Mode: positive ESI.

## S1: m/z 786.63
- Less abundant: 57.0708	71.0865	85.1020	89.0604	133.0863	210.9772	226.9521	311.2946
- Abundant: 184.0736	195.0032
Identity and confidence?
Fragments with one fitting formula: 133.0863 C6H13O3+, 89.0604 C4H9O2+, 85.1020 C6H13+. Often a marker: 89.0604 (polyethylene glycol unit); isomers are possible. Retention time: 1397 s.

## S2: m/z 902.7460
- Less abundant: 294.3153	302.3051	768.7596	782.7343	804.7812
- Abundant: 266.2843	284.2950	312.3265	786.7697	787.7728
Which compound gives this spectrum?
No confident match or formula. Retention time: 1398 s.

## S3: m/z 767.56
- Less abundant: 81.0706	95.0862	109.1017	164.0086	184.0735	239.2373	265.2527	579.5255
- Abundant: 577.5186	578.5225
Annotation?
Fragments with one fitting formula: 109.1017 C8H13+, 95.0862 C7H11+, 81.0706 C6H9+. Retention time: 1398 s.

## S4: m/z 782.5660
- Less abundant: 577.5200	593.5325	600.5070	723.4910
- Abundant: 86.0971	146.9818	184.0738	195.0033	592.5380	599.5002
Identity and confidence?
Fragments with one fitting formula: 86.0971 C5H12N+. Retention time: 1399 s.

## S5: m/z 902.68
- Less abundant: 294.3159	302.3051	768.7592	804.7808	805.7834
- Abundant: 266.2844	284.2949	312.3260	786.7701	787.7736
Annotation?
No confident match or formula. Retention time: 1399 s.

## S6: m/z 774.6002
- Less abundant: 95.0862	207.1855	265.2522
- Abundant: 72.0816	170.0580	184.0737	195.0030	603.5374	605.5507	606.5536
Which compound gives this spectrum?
Fragments with one fitting formula: 95.0862 C7H11+, 72.0816 C4H10N+. Retention time: 1401 s.

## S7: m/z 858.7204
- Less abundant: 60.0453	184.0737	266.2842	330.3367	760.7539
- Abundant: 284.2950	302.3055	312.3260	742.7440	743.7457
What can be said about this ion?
Fragments with one fitting formula: 60.0453 C2H6NO+. Retention time: 1403 s.

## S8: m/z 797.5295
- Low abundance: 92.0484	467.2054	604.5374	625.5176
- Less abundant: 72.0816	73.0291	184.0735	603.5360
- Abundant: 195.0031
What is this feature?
Fragments with one fitting formula: 73.0291 C3H5O2+, 72.0816 C4H10N+. Retention time: 1403 s.

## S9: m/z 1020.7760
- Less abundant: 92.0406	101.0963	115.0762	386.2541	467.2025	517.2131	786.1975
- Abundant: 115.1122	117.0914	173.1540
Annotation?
Fragments with one fitting formula: 173.1540 C10H21O2+, 117.0914 C6H13O2+, 115.1122 C7H15O+, 115.0762 C6H11O2+, 101.0963 C6H13O+. Retention time: 1404 s.

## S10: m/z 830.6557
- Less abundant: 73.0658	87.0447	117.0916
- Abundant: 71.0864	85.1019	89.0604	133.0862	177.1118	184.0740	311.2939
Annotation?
Fragments with one fitting formula: 133.0862 C6H13O3+, 117.0916 C6H13O2+, 89.0604 C4H9O2+, 87.0447 C4H7O2+, 85.1019 C6H13+, 71.0864 C5H11+. Often a marker: 133.0862 (polyethylene glycol unit), 89.0604 (polyethylene glycol unit); isomers are possible. Retention time: 1404 s.

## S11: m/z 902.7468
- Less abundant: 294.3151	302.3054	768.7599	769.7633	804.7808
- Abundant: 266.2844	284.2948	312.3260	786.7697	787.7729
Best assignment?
Unknown. Retention time: 1406 s.

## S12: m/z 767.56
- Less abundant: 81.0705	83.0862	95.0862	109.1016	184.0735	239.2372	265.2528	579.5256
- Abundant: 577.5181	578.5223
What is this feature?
Fragments with one fitting formula: 109.1016 C8H13+, 95.0862 C7H11+, 83.0862 C6H11+, 81.0705 C6H9+. Retention time: 1406 s.

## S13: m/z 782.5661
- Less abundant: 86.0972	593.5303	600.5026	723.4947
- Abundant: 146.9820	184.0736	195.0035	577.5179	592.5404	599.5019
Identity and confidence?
Fragments with one fitting formula: 86.0972 C5H12N+. Retention time: 1407 s.

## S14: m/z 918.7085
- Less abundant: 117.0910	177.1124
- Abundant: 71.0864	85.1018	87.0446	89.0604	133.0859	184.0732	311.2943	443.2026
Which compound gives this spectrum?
Fragments with one fitting formula: 89.0604 C4H9O2+, 87.0446 C4H7O2+, 85.1018 C6H13+, 71.0864 C5H11+. Often a marker: 89.0604 (polyethylene glycol unit); isomers are possible. Retention time: 1407 s.

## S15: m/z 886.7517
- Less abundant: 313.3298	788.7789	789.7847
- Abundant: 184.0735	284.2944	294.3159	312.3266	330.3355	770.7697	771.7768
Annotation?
No annotation. Retention time: 1410 s.

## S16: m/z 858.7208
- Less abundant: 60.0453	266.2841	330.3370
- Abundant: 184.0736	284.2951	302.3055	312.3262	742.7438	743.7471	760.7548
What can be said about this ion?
Fragments with one fitting formula: 60.0453 C2H6NO+. Retention time: 1411 s.

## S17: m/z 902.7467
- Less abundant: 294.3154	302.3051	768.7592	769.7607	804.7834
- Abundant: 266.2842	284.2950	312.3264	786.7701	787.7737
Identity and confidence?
No annotation. Retention time: 1413 s.

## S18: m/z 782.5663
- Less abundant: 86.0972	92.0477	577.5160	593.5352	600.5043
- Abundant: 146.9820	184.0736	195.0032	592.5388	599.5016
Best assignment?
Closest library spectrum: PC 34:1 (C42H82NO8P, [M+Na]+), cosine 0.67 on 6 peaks; too weak to name it. Fragments with one fitting formula: 86.0972 C5H12N+. Retention time: 1414 s.

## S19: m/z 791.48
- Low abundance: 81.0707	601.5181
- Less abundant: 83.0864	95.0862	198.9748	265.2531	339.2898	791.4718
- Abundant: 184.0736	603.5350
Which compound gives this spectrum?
Fragments with one fitting formula: 95.0862 C7H11+, 83.0864 C6H11+. Retention time: 1416 s.

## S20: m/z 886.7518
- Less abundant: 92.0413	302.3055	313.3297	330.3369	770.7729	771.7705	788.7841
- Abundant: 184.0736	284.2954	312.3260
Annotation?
No confident match or formula. Retention time: 1417 s.

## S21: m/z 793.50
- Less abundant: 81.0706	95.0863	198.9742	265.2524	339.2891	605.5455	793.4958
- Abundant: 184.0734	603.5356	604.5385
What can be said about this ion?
Fragments with one fitting formula: 95.0863 C7H11+, 81.0706 C6H9+. Retention time: 1417 s.

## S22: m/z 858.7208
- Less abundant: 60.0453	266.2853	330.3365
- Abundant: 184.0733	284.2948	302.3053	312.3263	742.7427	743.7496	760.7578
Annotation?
Fragments with one fitting formula: 60.0453 C2H6NO+. Retention time: 1418 s.

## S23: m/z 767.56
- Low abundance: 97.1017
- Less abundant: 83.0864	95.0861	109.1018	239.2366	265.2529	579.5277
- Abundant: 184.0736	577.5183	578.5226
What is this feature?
Fragments with one fitting formula: 109.1018 C8H13+, 95.0861 C7H11+, 83.0864 C6H11+. Retention time: 1421 s.

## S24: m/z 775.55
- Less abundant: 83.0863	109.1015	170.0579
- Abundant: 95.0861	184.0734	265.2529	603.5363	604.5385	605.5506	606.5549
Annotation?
Fragments with one fitting formula: 109.1015 C8H13+, 95.0861 C7H11+, 83.0863 C6H11+. Retention time: 1422 s.

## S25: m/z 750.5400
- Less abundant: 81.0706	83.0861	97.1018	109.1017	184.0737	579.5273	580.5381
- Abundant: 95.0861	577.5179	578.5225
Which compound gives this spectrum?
Fragments with one fitting formula: 109.1017 C8H13+, 97.1018 C7H13+, 95.0861 C7H11+, 83.0861 C6H11+, 81.0706 C6H9+. Retention time: 1423 s.

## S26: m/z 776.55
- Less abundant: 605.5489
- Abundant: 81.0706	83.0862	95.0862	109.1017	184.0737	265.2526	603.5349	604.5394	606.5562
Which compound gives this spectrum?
Fragments with one fitting formula: 109.1017 C8H13+, 95.0862 C7H11+, 83.0862 C6H11+, 81.0706 C6H9+. Retention time: 1424 s.

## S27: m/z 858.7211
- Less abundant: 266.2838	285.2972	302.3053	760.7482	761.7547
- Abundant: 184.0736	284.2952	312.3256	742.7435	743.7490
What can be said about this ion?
Unassigned. Retention time: 1426 s.

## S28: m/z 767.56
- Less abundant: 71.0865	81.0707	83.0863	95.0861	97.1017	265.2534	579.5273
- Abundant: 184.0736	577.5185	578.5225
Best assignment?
Fragments with one fitting formula: 97.1017 C7H13+, 95.0861 C7H11+, 83.0863 C6H11+, 81.0707 C6H9+, 71.0865 C5H11+. Retention time: 1429 s.

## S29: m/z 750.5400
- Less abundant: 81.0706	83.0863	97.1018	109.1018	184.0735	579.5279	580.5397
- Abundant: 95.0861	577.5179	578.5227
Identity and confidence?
Fragments with one fitting formula: 109.1018 C8H13+, 97.1018 C7H13+, 95.0861 C7H11+, 83.0863 C6H11+, 81.0706 C6H9+. Retention time: 1430 s.

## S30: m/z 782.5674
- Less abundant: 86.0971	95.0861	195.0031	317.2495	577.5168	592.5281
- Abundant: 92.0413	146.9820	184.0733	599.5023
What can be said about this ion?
Fragments with one fitting formula: 95.0861 C7H11+, 86.0971 C5H12N+. Retention time: 1431 s.

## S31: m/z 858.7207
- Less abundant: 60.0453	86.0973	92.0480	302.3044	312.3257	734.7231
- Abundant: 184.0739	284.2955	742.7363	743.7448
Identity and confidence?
Fragments with one fitting formula: 86.0973 C5H12N+, 60.0453 C2H6NO+. Retention time: 1434 s.

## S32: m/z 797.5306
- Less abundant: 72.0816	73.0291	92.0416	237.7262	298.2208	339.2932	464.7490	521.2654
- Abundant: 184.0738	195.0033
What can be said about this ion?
Fragments with one fitting formula: 73.0291 C3H5O2+, 72.0816 C4H10N+. Retention time: 1435 s.

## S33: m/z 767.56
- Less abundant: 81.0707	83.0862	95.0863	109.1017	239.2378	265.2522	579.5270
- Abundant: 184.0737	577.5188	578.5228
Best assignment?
Fragments with one fitting formula: 109.1017 C8H13+, 95.0863 C7H11+, 83.0862 C6H11+, 81.0707 C6H9+. Retention time: 1437 s.

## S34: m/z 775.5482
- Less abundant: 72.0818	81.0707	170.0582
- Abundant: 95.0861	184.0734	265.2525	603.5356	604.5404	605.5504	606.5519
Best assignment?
Fragments with one fitting formula: 95.0861 C7H11+, 81.0707 C6H9+. Retention time: 1437 s.

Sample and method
Species: Nostoc punctiforme
Instrument: Q Exactive
Preparation in this study: Colonies and surrounding agar extracted; analysed by UPLC-MS on a Q Exactive.
Strain: ATCC 29133 (PCC 73102)
Genotype: wild type
Study: Nostoc punctiforme ATCC 29133
